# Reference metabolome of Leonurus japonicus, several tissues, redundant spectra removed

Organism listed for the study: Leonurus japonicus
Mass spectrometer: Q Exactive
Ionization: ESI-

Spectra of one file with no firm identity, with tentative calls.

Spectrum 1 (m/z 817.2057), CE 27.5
71.0138	11	C3H3O2-
72.9931	2
89.0245	1
115.0039	32	C4H3O4-
133.0145	100	C4H5O5-
134.0377	2
135.0454	26	C8H7O2-
149.0456	1
177.0197	1
179.0352	27	C9H7O4-
197.0444	1
269.0668	2
295.0461	4
Interpretation: Tentative composition C34H41O23-. Estimated probability 0.78.

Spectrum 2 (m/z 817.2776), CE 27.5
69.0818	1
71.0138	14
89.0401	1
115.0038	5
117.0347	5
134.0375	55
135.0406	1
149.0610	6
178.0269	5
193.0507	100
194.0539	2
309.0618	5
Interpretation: Small ions: 115.0038 C4H3O4-, 71.0138 C3H3O2-. No confident formula. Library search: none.

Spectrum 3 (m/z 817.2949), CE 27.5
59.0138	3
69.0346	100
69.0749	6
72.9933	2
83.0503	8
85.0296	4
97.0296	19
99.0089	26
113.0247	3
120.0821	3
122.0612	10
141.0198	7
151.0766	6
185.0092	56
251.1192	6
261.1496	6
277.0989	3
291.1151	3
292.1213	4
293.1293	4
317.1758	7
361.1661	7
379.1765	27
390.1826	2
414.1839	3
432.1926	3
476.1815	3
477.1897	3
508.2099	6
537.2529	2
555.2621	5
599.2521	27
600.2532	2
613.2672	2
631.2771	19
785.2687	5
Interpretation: Small ions: 141.0198 C6H5O4-, 122.0612 C7H8NO-, 99.0089 C4H3O3-, 97.0296 C5H5O2-, 83.0503 C5H7O-, 69.0346 C4H5O-. No confident formula. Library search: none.

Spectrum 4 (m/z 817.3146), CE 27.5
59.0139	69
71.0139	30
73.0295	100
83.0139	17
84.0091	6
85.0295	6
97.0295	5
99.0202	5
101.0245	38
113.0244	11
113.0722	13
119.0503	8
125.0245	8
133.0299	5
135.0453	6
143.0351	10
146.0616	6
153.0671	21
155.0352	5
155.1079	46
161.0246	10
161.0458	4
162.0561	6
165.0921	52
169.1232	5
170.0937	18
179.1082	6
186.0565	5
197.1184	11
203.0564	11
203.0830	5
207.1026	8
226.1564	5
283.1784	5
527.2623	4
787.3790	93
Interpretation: Small ions: 170.0937 C7H12N3O2-, 155.1079 C9H15O2-, 155.0352 C7H7O4-, 153.0671 C7H9N2O2-, 143.0351 C6H7O4-, 125.0245 C6H5O3-, 113.0722 C5H9N2O-, 113.0244 C5H5O3-, 101.0245 C4H5O3-, 99.0202 C3H3N2O2-, 85.0295 C4H5O2-, 84.0091 C3H2NO2-, 83.0139 C4H3O2-, 73.0295 C3H5O2-, 71.0139 C3H3O2-, 59.0139 C2H3O2-. No confident formula. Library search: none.

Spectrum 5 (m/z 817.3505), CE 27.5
57.0344	2
59.0138	100	C2H3O2-
60.0173	2
71.0138	2
72.9932	2
73.0296	3
75.0088	9	C2H3O3-
83.0141	1
85.0297	4	C4H5O2-
86.0010	8
95.0138	1
97.0297	2
99.0090	1
101.0245	2
111.0085	2
113.0246	6	C5H5O3-
123.0813	1
141.0197	5	C6H5O4-
159.0298	2
161.0249	1
165.0926	1
183.1027	2
201.0414	1
223.1339	4
267.1604	3
285.1709	13	C15H25O5-
295.1548	1
645.1121	1
678.5547	1
711.2332	1
748.4982	1
Interpretation: Tentative composition C38H57O19-. Estimated probability 0.80.

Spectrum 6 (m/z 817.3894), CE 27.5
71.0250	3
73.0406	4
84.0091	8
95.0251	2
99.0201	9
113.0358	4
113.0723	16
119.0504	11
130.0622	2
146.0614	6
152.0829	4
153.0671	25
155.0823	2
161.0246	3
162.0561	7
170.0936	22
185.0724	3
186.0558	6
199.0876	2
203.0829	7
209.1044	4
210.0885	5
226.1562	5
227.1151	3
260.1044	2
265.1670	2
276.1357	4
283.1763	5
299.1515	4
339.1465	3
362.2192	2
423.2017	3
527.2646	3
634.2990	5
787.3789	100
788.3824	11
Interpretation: Neutral losses: CH2O to 787.3789. Small ions: 170.0936 C7H12N3O2-, 153.0671 C7H9N2O2-, 113.0723 C5H9N2O-, 99.0201 C3H3N2O2-, 84.0091 C3H2NO2-. No confident formula. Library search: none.

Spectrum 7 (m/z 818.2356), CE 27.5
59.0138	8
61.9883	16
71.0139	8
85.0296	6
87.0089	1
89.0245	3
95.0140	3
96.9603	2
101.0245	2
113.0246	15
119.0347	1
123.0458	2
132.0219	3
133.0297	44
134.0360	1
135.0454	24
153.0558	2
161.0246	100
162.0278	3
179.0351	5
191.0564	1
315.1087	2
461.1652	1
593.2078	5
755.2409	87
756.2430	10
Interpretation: Small ions: 113.0246 C5H5O3-, 85.0296 C4H5O2-, 71.0139 C3H3O2-, 59.0138 C2H3O2-. Commonly read as 113.0246 (hexuronic acid or hexose fragment), though other structures fit. No confident formula. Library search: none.

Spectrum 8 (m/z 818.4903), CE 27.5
59.0136	4	C2H3O2-
61.9884	16
85.0295	5	C4H5O2-
96.9601	10
113.0245	4
113.0722	27	C5H9N2O-
129.1036	9	C6H13N2O-
133.0297	13	C8H5O2-
135.0454	13	C8H7O2-
141.0672	3
151.0878	16	C8H11N2O-
153.0667	7	C7H9N2O2-
155.0829	10	C7H11N2O2-
161.0247	31	C9H5O3-
168.1148	7	C8H14N3O-
170.0935	6	C7H12N3O2-
175.0403	4
179.0351	16	C9H7O4-
186.1250	4
193.0505	4
208.0964	4	C7H10N7O-
209.1291	4
222.1615	4
224.1764	4	C12H22N3O-
226.1557	10	C11H20N3O2-
251.1510	4
265.1671	52	C13H21N4O2-
283.1776	19
323.2089	8
536.3192	5
649.4146	8
746.4559	6	C36H60N9O8- (loss of C2H4N2O)
788.4794	100	C37H62N11O8- (loss of CH2O)
789.4830	15
800.4847	6
818.4902	4	C38H64N11O9- (precursor)
Interpretation: Tentative composition C38H64N11O9-. Estimated probability 0.75.

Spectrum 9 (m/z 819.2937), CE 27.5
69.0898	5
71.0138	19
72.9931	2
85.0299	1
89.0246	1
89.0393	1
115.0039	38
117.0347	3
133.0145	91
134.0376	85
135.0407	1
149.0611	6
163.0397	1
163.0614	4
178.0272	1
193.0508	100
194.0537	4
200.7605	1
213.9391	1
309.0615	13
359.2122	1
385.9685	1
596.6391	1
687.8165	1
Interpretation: Small ions: 115.0039 C4H3O4-, 71.0138 C3H3O2-. No confident formula. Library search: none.

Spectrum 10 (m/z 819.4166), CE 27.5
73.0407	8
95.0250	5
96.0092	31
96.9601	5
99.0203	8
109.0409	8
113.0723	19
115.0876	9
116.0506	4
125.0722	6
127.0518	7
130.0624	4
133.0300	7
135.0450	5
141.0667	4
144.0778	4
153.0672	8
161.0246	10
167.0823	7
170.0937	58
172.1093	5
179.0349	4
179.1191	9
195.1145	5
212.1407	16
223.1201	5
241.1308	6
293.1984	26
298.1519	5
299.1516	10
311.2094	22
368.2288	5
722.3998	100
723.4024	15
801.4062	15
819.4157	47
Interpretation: Neutral losses: H2O to 801.4062. Small ions: 172.1093 C7H14N3O2-, 170.0937 C7H12N3O2-, 153.0672 C7H9N2O2-, 127.0518 C5H7N2O2-, 125.0722 C6H9N2O-, 115.0876 C5H11N2O-, 113.0723 C5H9N2O-, 109.0409 C5H5N2O-, 99.0203 C3H3N2O2-, 96.0092 C4H2NO2-, 73.0407 C2H5N2O-. No confident formula. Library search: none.

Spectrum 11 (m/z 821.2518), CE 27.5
57.0345	4	C3H5O-
69.0213	6
69.0346	8	C4H5O-
71.0139	83	C3H3O2-
71.0502	2
85.0295	1
108.0217	1
111.0813	2
113.0609	1
115.0038	29	C4H3O4-
121.0298	5	C7H5O2-
133.0297	17	C8H5O2-
134.0374	3
135.0454	25	C8H7O2-
139.1130	15	C9H15O-
149.0615	1
152.0119	1
153.0561	2
161.0246	57	C9H5O3-
179.0350	33	C9H7O4-
181.0143	1
182.0210	1
183.1027	100	C10H15O3-
184.1062	2
193.0512	1
197.0456	9	C9H9O5-
239.0565	1
281.0672	1
299.1137	25	C14H19O7-
323.0768	5	C15H15O8-
326.0638	1
341.0845	1
359.0996	2
521.1304	46	C24H25O13-
522.1346	2
Interpretation: Tentative composition C38H45O20-. Estimated probability 0.61.

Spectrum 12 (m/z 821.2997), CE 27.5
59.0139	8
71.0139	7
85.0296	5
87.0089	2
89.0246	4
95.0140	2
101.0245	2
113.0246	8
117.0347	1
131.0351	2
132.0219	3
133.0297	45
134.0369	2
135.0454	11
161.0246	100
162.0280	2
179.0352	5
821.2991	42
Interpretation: Small ions: 113.0246 C5H5O3-, 85.0296 C4H5O2-, 71.0139 C3H3O2-, 59.0139 C2H3O2-. No confident formula. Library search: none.

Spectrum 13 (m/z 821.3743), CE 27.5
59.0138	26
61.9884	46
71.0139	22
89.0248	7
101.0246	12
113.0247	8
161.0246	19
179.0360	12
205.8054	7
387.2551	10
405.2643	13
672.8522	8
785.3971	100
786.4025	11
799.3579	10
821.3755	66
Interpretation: Neutral losses: HCl to 785.3971. Small ions: 113.0247 C5H5O3-, 101.0246 C4H5O3-, 89.0248 C3H5O3-, 71.0139 C3H3O2-, 59.0138 C2H3O2-. No confident formula. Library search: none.

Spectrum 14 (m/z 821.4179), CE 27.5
59.0139	16	C2H3O2-
61.9883	3
68.9980	1
69.0347	1
69.9829	3
71.0139	11	C3H3O2-
73.0293	2
78.0069	1
83.0136	1
85.0295	2
87.0089	2
89.0246	10	C3H5O3-
97.0297	3
101.0246	9	C4H5O3-
113.0246	5	C5H5O3-
119.0351	3
125.0246	5	C6H5O3-
161.0458	3
179.0362	1
179.0565	2
183.1390	7	C11H19O2-
193.1231	2
209.1188	3
211.1342	100	C12H19O3-
212.1378	4
221.0656	1
225.9066	1
235.0826	4
253.0925	1
397.1352	42	C15H25O12-
398.1384	2
405.2649	2
415.1449	15
609.2764	19	C27H45O15-
610.2794	2
803.4047	6
Interpretation: C39H65O18-; most likely C39H66O18 as [M-H]-. No structure assigned. Estimated probability 0.84.

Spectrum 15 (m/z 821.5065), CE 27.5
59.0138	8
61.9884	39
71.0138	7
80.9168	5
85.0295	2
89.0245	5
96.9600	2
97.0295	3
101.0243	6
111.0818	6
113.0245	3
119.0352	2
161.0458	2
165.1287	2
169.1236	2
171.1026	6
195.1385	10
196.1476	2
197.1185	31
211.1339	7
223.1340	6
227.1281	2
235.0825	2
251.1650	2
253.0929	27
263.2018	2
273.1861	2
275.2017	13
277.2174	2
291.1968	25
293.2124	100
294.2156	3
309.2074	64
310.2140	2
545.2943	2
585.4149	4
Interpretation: Small ions: 171.1026 C9H15O3-, 111.0818 C7H11O-, 101.0243 C4H5O3-, 89.0245 C3H5O3-, 71.0138 C3H3O2-, 59.0138 C2H3O2-. No confident formula. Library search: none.

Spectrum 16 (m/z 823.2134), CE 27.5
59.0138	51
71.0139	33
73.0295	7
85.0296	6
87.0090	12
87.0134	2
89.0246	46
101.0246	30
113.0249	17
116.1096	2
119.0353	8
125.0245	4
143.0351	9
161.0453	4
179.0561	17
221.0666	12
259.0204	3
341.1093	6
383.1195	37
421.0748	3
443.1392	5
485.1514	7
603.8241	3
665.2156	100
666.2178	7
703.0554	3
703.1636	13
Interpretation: Small ions: 143.0351 C6H7O4-, 119.0353 C4H7O4-, 113.0249 C5H5O3-, 101.0246 C4H5O3-, 89.0246 C3H5O3-, 87.0090 C3H3O3-, 85.0296 C4H5O2-, 73.0295 C3H5O2-, 71.0139 C3H3O2-, 59.0138 C2H3O2-. Commonly read as 113.0249 (hexuronic acid or hexose fragment), 89.0246 (lactate), though other structures fit. No confident formula. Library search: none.
